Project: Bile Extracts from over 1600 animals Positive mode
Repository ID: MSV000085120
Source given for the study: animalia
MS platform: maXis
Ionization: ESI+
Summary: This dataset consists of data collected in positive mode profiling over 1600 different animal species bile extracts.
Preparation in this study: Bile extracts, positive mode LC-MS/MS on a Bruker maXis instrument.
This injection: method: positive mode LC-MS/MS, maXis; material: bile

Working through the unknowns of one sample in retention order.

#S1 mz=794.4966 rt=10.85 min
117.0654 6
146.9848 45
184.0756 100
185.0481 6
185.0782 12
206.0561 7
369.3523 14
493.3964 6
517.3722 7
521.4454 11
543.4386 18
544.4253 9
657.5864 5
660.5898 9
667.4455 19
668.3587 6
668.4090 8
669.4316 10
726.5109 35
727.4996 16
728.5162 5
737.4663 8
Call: Assigned ions: 543.4386 C35H59O4+, 146.9848 C4H4O4P+. Best ion formula, uncertain: C43H73NO10P+. Estimated probability 0.56.

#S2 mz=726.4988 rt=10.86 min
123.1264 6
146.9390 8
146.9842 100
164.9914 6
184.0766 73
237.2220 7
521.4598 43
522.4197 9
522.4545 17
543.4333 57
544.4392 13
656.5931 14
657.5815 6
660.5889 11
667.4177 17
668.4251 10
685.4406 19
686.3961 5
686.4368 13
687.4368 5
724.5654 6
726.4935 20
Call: A weak lead: PC 32:4, C40H72NO8P, [M+H]+. A better scan would help confirm this. Estimated probability 0.66.

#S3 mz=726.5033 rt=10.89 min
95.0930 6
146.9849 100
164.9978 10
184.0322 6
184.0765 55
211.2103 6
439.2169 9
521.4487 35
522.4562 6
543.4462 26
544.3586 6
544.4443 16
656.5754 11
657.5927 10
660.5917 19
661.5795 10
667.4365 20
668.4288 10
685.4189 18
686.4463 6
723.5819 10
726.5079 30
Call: Likely formula C38H74NO8P ([M+Na]+, ion C38H74NNaO8P+). Estimated probability 0.79.

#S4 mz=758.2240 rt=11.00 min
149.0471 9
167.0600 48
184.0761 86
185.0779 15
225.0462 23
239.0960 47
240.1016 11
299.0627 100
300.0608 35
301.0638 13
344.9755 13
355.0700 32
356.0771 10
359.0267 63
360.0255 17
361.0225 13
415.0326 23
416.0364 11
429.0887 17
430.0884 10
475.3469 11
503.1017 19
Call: Reads as siloxane background ion. Estimated probability 0.95.

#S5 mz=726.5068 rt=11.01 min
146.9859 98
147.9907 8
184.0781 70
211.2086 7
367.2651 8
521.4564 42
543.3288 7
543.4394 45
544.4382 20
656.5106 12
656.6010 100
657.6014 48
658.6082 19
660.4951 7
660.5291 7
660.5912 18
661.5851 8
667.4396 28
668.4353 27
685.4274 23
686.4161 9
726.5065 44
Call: Assigned ions: 660.4951 C36H71NO7P+, 544.4382 C34H58NO4+, 543.4394 C35H59O4+, 521.4564 C33H61O4+. Best ion formula, uncertain: C40H73NO8P+.

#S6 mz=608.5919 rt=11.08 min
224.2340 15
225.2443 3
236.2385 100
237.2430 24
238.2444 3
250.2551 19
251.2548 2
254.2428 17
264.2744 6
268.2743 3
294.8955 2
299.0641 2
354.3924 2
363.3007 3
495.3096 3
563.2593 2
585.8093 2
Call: A weak lead: Cer 39:1;O2, C39H77NO3, [M+H]+. A better scan would help confirm this. Estimated probability 0.53.

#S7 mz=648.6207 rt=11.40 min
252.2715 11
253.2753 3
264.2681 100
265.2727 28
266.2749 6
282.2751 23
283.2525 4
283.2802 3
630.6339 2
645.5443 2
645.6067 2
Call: A weak lead: Cer 42:2;O2, C42H81NO3, [M+H]+. A better scan would help confirm this. Estimated probability 0.67.

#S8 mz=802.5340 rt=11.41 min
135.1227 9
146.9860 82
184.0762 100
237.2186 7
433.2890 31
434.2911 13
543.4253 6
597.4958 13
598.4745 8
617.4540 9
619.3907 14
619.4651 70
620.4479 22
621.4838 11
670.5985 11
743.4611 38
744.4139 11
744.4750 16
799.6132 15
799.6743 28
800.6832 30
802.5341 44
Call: Precursor loses C3H9N to 743.4611. Likely the lipid PC 38:8 (C46H76NO8P, [M+H]+). Estimated probability 0.76.

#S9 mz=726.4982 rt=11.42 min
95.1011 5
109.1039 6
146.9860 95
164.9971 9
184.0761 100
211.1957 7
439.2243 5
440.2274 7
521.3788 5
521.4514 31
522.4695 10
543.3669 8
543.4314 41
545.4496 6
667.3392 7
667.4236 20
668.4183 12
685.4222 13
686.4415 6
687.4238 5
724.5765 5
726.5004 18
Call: Precursor loses C3H9N to 667.4236. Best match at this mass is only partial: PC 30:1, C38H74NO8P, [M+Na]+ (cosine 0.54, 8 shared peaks).

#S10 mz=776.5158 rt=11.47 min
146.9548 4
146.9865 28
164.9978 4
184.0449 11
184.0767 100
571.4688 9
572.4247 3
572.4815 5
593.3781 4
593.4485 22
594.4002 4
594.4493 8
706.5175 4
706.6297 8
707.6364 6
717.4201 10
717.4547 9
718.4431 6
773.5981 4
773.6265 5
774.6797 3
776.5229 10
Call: Best ion formula, uncertain: C42H76NNaO8P+. Estimated probability 0.75.

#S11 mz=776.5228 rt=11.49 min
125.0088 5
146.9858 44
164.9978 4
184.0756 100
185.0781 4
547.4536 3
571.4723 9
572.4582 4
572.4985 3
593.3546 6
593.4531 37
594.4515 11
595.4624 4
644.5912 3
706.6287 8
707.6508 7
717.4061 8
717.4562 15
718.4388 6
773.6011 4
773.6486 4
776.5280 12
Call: Best ion formula, uncertain: C42H76NNaO8P+. Estimated probability 0.82.

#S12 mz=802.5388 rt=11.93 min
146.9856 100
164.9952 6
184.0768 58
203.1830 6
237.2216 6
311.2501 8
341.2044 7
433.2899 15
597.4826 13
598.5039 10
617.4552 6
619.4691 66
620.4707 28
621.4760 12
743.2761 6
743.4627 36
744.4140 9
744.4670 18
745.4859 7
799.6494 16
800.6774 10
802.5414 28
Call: Precursor loses C3H9N to 743.4627. Main product ions: 745.4859 C43H70O8P+, 743.4627 C43H68O8P+, 237.2216 C16H29O+, 164.9952 C4H6O5P+. Likely the lipid PC 38:8 (C46H76NO8P, [M+H]+). Estimated probability 0.76.

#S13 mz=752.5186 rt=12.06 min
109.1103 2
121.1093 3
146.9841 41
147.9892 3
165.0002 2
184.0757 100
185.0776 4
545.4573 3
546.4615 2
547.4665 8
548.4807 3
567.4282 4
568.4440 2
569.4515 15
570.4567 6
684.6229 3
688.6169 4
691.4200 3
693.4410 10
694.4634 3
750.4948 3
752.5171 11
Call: Best ion formula, uncertain: C42H75NO8P+. Estimated probability 0.50.

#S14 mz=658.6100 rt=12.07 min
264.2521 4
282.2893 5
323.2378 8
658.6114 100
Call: Best ion formula, uncertain: C43H80NO3+. A better scan would help confirm this. Estimated probability 0.79.

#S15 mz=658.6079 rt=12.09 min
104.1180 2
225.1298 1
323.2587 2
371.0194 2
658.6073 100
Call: Best ion formula, uncertain: C43H80NO3+. A better scan would help confirm this.

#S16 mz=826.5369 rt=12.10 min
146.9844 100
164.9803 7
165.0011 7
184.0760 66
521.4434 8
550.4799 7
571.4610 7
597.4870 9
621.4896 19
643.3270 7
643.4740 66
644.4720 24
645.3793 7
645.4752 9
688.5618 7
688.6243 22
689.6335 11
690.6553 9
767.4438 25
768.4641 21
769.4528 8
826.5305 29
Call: A weak lead: PC 40:9;O, C48H78NO9P, [M+H-H2O]+. Estimated probability 0.68.

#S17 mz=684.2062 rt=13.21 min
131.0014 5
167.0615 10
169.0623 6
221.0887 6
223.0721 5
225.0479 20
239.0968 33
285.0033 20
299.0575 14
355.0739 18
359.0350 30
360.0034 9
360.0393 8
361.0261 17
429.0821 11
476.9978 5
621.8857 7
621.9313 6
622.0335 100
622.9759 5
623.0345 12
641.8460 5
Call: Reads as siloxane background ion. A better scan would help confirm this. Estimated probability 0.93.

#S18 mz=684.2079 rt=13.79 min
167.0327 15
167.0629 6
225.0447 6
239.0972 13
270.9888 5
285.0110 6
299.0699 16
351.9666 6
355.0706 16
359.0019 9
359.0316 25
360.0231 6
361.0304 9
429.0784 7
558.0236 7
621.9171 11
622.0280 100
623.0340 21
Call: Reads as siloxane background ion. A better scan would help confirm this. Estimated probability 0.93.
